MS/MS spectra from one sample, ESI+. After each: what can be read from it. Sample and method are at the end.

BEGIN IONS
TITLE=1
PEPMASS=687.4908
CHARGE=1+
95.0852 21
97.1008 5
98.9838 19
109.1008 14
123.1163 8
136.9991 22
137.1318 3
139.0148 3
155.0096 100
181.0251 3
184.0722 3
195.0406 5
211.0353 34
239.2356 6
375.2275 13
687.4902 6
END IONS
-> Ranked ion formulas (unconfirmed): C38H72O8P+ (score 0.80, explains 100%). Top candidate: [M+H]+ of C38H71O8P. Under C38H72O8P+: fragment formulas: 211.0353 C6H12O6P+, 155.0096 C3H8O5P+, 136.9991 C3H6O4P+. Eluted at 39.7 min.

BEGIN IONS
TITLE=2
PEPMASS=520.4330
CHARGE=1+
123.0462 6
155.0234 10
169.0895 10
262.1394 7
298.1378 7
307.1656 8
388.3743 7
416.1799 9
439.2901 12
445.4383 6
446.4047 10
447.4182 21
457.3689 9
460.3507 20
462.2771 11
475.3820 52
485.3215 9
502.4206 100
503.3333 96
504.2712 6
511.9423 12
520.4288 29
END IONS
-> Fragment formulas: 502.4206 C32H56NO3+, 447.4182 C30H55O2+, 445.4383 C31H57O+. Tentative composition C32H58NO4+. Eluted at 40.0 min.

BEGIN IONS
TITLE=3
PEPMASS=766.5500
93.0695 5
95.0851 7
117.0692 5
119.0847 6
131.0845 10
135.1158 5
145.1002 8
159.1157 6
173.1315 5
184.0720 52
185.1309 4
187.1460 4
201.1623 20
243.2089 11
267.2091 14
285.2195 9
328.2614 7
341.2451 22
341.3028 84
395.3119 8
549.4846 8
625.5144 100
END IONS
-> Low-mass fragments fit 173.1315 C13H17+, 159.1157 C12H15+, 145.1002 C11H13+, 135.1158 C10H15+, 131.0845 C10H11+, 119.0847 C9H11+, 117.0692 C9H9+, 95.0851 C7H11+. Eluted at 40.0 min.

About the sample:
Organism or sample type: Mus musculus
Acquired on: LTQ Orbitrap Velos
Run details: material: lung; time: 7 days; method: lipidomics LC-MS/MS positive mode, LTQ Orbitrap Velos
Data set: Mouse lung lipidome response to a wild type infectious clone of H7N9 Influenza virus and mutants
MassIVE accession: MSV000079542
